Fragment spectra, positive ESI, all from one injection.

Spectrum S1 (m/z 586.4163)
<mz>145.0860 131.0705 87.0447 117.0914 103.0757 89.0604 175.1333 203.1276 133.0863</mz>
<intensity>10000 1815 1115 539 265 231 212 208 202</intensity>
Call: C28H60NO11+; most likely C28H56O11 as [M+NH4]+. No structure assigned. RT = 9.6 min.
Assigned peaks: 145.0860 C7H13O3+ | 131.0705 C6H11O3+ | 117.0914 C6H13O2+ | 87.0447 C4H7O2+

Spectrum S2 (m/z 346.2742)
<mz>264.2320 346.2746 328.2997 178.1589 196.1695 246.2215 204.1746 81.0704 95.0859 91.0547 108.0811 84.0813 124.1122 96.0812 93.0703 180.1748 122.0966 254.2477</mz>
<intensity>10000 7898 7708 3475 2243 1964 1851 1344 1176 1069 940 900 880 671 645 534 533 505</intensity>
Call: Ion formula C22H36NO2+; adduct and structure open. RT = 9.4 min

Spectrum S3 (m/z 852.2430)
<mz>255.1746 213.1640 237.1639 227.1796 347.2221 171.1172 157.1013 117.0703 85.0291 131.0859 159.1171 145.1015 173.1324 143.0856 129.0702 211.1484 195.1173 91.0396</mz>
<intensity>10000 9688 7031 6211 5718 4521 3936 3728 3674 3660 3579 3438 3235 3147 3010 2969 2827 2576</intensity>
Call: By mass alone: 173.1324 C13H17+, 171.1172 C13H15+, 159.1171 C12H15+, 157.1013 C12H13+, 145.1015 C11H13+, 143.0856 C11H11+, 131.0859 C10H11+, 129.0702 C10H9+, 117.0703 C9H9+, 91.0396 C3H7O3+, 85.0291 C4H5O2+. RT = 9.5 min

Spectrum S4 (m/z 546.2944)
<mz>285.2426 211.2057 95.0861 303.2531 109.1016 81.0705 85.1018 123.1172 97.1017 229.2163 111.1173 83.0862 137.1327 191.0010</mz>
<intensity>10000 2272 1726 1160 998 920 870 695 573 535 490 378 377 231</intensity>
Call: A weak lead: SQMG 14:0, C23H44O11S, [M+NH4]+. RT = 9.4 min.
Assigned peaks: 303.2531 C17H35O4+ | 285.2426 C17H33O3+ | 229.2163 C14H29O2+ | 211.2057 C14H27O+ | 123.1172 C9H15+ | 111.1173 C8H15+ | 109.1016 C8H13+ | 97.1017 C7H13+ | 95.0861 C7H11+ | 85.1018 C6H13+ | 81.0705 C6H9+

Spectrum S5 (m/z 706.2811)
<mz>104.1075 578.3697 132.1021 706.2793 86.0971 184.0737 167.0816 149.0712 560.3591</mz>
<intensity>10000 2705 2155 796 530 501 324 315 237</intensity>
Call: By mass alone: 132.1021 C6H14NO2+, 104.1075 C5H14NO+, 86.0971 C5H12N+. RT = 9.6 min

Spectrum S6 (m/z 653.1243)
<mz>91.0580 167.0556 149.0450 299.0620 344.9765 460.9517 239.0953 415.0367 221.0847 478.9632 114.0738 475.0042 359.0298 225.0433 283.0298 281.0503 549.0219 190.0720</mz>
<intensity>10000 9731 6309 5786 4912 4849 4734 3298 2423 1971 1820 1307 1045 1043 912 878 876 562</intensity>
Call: Likely siloxane background ion. RT = 10.8 min

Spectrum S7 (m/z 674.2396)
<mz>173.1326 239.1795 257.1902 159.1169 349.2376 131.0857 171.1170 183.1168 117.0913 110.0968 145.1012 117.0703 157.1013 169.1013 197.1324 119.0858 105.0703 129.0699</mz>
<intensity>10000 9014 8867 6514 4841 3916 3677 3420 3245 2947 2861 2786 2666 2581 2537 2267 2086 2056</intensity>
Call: By mass alone: 173.1326 C13H17+, 171.1170 C13H15+, 169.1013 C13H13+, 159.1169 C12H15+, 157.1013 C12H13+, 145.1012 C11H13+, 131.0857 C10H11+, 129.0699 C10H9+, 119.0858 C9H11+, 117.0913 C6H13O2+, 117.0703 C9H9+, 110.0968 C7H12N+, 105.0703 C8H9+. Tentative formulas, best first: C40H36NO9+, score 0.22. RT = 9.4 min

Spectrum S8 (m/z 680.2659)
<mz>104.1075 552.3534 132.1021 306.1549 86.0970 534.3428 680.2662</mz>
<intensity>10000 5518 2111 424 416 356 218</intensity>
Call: By mass alone: 132.1021 C6H14NO2+, 104.1075 C5H14NO+. RT = 9.5 min

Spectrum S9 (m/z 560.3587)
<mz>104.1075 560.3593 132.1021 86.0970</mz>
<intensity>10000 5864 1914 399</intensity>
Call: Tentative formulas, best first: C32H50NO7+, score 0.84. If C32H50NO7+: peaks explained: 132.1021 C6H14NO2+, 104.1075 C5H14NO+. RT = 10.0 min

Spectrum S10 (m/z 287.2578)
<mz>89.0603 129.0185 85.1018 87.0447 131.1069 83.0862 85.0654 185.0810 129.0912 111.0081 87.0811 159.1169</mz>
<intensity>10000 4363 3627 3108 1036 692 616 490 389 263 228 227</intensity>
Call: C17H35O3+; most likely C17H34O3 as [M+H]+. No structure assigned. RT = 10.5 min.
Chance of each structure for C17H34O3 [M+H]+: 44% 1-[2-(2-prop-2-enoxyethoxy)ethoxy]decane, C=CCOCCOCCOCCCCCCCCCC | 56% none of these
Assigned peaks: 131.1069 C7H15O2+ | 87.0447 C4H7O2+ | 85.1018 C6H13+ | 85.0654 C5H9O+ | 83.0862 C6H11+

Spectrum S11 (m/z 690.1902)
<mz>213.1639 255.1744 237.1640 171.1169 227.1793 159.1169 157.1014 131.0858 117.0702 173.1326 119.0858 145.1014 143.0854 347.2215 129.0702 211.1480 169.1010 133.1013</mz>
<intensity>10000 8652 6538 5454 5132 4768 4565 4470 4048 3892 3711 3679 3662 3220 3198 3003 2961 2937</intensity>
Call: By mass alone: 173.1326 C13H17+, 171.1169 C13H15+, 159.1169 C12H15+, 157.1014 C12H13+, 145.1014 C11H13+, 133.1013 C10H13+, 131.0858 C10H11+, 129.0702 C10H9+, 119.0858 C9H11+, 117.0702 C9H9+. RT = 9.8 min

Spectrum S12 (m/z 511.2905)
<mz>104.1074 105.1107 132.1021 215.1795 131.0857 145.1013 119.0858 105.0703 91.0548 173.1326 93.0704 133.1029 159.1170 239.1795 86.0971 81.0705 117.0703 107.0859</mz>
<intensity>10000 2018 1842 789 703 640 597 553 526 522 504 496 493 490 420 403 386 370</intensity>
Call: Ion formula probably C27H43O9+. Another ion of the same compound would help confirm this. Some main peaks are unassigned, so the spectrum may be mixed. RT = 9.6 min

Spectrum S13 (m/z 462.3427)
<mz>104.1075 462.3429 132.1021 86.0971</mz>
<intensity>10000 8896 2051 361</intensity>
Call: [M+H]+ of C24H47NO7; a weak lead is LDGCC 14:0, CCCCCCCCCCCCCC(=O)OCC(O)COC(OCC[N+](C)(C)C)C(=O)[O-] or something close to it. RT = 9.8 min.
Chance of each structure for C24H47NO7 [M+H]+: 63% LDGCC 14:0, CCCCCCCCCCCCCC(=O)OCC(O)COC(OCC[N+](C)(C)C)C(=O)[O-] | 37% none of these
Assigned peaks: 462.3429 C24H48NO7+ (precursor) | 132.1021 C6H14NO2+ | 104.1075 C5H14NO+

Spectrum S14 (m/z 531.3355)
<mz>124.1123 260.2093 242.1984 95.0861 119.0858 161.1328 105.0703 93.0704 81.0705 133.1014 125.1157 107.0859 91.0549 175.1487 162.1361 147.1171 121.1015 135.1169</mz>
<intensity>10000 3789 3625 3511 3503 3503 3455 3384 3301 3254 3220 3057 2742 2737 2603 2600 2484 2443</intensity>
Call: Ion formula probably C27H48NO9+. The selected precursor is its M+1 isotope peak. RT = 9.7 min

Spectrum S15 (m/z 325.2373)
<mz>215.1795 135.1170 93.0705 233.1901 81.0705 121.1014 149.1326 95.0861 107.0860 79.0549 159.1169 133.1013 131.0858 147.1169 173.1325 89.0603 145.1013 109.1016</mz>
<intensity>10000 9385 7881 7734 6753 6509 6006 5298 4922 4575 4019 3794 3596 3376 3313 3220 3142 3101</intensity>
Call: Probably MG 16:3, C19H32O4, as [M+H]+. RT = 9.5 min.
Assigned peaks: 233.1901 C16H25O+ (loss of C3H8O3) | 215.1795 C16H23+ | 173.1325 C13H17+ | 159.1169 C12H15+ | 149.1326 C11H17+ | 147.1169 C11H15+ | 145.1013 C11H13+ | 135.1170 C10H15+ | 133.1013 C10H13+ | 131.0858 C10H11+ | 121.1014 C9H13+ | 109.1016 C8H13+ | 107.0860 C8H11+ | 95.0861 C7H11+ | 93.0705 C7H9+ | 81.0705 C6H9+ | 79.0549 C6H7+

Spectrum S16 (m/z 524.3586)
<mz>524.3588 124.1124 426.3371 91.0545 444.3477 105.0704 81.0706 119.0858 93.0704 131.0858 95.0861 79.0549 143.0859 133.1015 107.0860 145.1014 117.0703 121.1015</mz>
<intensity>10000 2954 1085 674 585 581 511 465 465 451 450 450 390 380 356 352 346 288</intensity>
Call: Ion formula probably C29H50NO7+. Another ion of the same compound would help confirm this. RT = 10.0 min.
Assigned peaks: 524.3588 C29H50NO7+ (precursor) | 444.3477 C28H46NO3+ (loss of CH4O4) | 426.3371 C28H44NO2+ (loss of CH6O5) | 145.1014 C11H13+ | 143.0859 C11H11+ | 133.1015 C10H13+ | 131.0858 C10H11+ | 124.1124 C8H14N+ | 121.1015 C9H13+ | 119.0858 C9H11+ | 117.0703 C9H9+ | 107.0860 C8H11+ | 105.0704 C8H9+ | 95.0861 C7H11+ | 93.0704 C7H9+ | 91.0545 C7H7+ | 81.0706 C6H9+ | 79.0549 C6H7+

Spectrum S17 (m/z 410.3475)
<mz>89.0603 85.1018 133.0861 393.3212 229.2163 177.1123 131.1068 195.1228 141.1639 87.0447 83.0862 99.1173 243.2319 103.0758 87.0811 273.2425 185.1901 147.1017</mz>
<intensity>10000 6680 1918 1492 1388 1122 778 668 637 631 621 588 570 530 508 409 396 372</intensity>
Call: [M+NH4]+ of C21H44O6; a weak lead is 2-[2-[2-[2-(2-undecoxyethoxy)ethoxy]ethoxy]ethoxy]ethanol, CCCCCCCCCCCOCCOCCOCCOCCOCCO or something close to it. Class: Organooxygen compounds. RT = 10.5 min.
Assigned peaks: 393.3212 C21H45O6+ (loss of NH3) | 195.1228 C8H19O5+ | 141.1639 C10H21+ | 131.1068 C7H15O2+ | 103.0758 C5H11O2+ | 99.1173 C7H15+ | 87.0811 C5H11O+ | 87.0447 C4H7O2+ | 85.1018 C6H13+ | 83.0862 C6H11+

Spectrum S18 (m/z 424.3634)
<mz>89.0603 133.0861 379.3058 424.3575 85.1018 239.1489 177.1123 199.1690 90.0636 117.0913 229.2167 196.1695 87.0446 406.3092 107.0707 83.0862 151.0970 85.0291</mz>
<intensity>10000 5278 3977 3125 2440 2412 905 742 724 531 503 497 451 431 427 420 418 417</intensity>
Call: [M+NH4]+ of C22H46O6; a weak lead is Laureth-5, CCCCCCCCCCCCOCCOCCOCCOCCOCCO or something close to it. Class: Organooxygen compounds. RT = 10.2 min.
Chance of each structure for C22H46O6 [M+NH4]+: 68% Laureth-5, CCCCCCCCCCCCOCCOCCOCCOCCOCCO | 3% CCCCCCCC(C)CCCOCCOCCOCCOCCOCCO | 3% CCCCCCCCC(C)CCOCCOCCOCCOCCOCCO | 26% none of these
Assigned peaks: 379.3058 C20H43O6+ (loss of C2H7N) | 239.1489 C10H23O6+ | 229.2167 C14H29O2+ | 199.1690 C12H23O2+ | 196.1695 C12H22NO+ | 151.0970 C6H15O4+ | 117.0913 C6H13O2+ | 107.0707 C4H11O3+ | 87.0446 C4H7O2+ | 85.1018 C6H13+ | 85.0291 C4H5O2+ | 83.0862 C6H11+

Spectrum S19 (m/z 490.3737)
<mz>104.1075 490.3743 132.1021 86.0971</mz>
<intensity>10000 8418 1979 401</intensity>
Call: Likely LDGCC 16:0, CCCCCCCCCCCCCCCC(=O)OCC(O)COC(OCC[N+](C)(C)C)C(=O)[O-] or a close isomer (C26H51NO7, [M+H]+). RT = 10.3 min.
Chance of each structure for C26H51NO7 [M+H]+: 84% LDGCC 16:0, CCCCCCCCCCCCCCCC(=O)OCC(O)COC(OCC[N+](C)(C)C)C(=O)[O-] | 16% none of these
Assigned peaks: 490.3743 C26H52NO7+ (precursor) | 132.1021 C6H14NO2+ | 104.1075 C5H14NO+ | 86.0971 C5H12N+

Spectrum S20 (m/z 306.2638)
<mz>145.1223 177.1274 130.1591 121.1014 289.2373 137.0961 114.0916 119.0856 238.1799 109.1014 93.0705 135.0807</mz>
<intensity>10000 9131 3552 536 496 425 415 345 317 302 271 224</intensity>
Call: Ion formula probably C16H36NO4+. Another ion of the same compound would help confirm this. RT = 9.3 min.
Assigned peaks: 289.2373 C16H33O4+ (loss of NH3) | 145.1223 C8H17O2+ | 137.0961 C9H13O+ | 130.1591 C8H20N+ | 121.1014 C9H13+ | 114.0916 C6H12NO+

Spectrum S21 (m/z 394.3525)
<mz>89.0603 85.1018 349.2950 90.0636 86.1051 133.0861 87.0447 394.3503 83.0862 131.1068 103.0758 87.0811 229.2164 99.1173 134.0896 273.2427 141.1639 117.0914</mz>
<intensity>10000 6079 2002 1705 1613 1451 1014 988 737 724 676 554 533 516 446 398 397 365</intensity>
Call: C21H48NO5+; most likely C21H44O5 as [M+NH4]+. No structure assigned. This scan alone may not settle the call. RT = 10.4 min.
Assigned peaks: 394.3503 C21H48NO5+ (precursor) | 349.2950 C19H41O5+ (loss of C2H7N) | 131.1068 C7H15O2+ | 103.0758 C5H11O2+ | 99.1173 C7H15+ | 87.0811 C5H11O+ | 87.0447 C4H7O2+ | 85.1018 C6H13+ | 83.0862 C6H11+

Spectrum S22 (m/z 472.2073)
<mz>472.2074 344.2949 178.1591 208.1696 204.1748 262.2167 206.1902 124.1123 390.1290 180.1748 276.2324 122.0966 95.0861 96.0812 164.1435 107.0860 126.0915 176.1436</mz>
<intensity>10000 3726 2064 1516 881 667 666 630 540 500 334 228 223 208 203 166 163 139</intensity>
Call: By mass alone: 164.1435 C11H18N+, 124.1123 C8H14N+, 122.0966 C8H12N+, 96.0812 C6H10N+, 95.0861 C7H11+. RT = 9.8 min

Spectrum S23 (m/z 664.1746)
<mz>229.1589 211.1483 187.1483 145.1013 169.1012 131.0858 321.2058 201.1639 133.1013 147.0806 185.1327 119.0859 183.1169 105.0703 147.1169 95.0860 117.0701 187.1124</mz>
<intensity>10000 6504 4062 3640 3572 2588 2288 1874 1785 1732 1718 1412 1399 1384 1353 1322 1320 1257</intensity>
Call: By mass alone: 169.1012 C13H13+, 147.1169 C11H15+, 145.1013 C11H13+, 133.1013 C10H13+, 131.0858 C10H11+, 119.0859 C9H11+, 117.0701 C9H9+, 105.0703 C8H9+, 95.0860 C7H11+. Tentative formulas, best first: C36H30N3O8S+, score 0.13. RT = 9.7 min

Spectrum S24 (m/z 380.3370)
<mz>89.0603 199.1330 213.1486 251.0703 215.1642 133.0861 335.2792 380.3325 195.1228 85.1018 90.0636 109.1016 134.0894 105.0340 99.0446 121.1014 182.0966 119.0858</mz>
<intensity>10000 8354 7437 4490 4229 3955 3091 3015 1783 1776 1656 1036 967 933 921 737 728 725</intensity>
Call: [M+NH4]+ of C20H42O5; a weak lead is 3,6,9,12-Tetraoxatetracosan-1-ol, CCCCCCCCCCCCOCCOCCOCCOCCO or something close to it. Class: Organooxygen compounds. RT = 10.3 min.
Chance of each structure for C20H42O5 [M+NH4]+: 57% 3,6,9,12-Tetraoxatetracosan-1-ol, CCCCCCCCCCCCOCCOCCOCCOCCO | 43% none of these
Assigned peaks: 335.2792 C18H39O5+ (loss of C2H7N) | 199.1330 C11H19O3+ | 195.1228 C8H19O5+ | 121.1014 C9H13+ | 119.0858 C9H11+ | 109.1016 C8H13+ | 99.0446 C5H7O2+ | 85.1018 C6H13+

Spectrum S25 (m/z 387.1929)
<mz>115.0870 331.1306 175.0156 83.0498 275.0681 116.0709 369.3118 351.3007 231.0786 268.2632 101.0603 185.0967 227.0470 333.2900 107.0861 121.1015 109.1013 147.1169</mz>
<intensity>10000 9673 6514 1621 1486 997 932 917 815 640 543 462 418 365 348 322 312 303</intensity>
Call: Ion formula probably C21H27N2O5+. This scan alone may not settle the call. RT = 9.4 min.
Assigned peaks: 331.1306 C17H19N2O5+ (loss of C4H8) | 185.0967 C13H13O+ | 116.0709 C5H10NO2+ | 115.0870 C5H11N2O+ | 101.0603 C5H9O2+ | 83.0498 C5H7O+

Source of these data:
Source given for the study: environmental samples
MS platform: Q Exactive
Preparation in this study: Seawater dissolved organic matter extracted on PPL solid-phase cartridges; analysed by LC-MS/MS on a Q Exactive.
Sample metadata: material: seawater dissolved organic matter (PPL extract); extract: PPL solid phase extraction; setting: coastal survey (SMART)
Study: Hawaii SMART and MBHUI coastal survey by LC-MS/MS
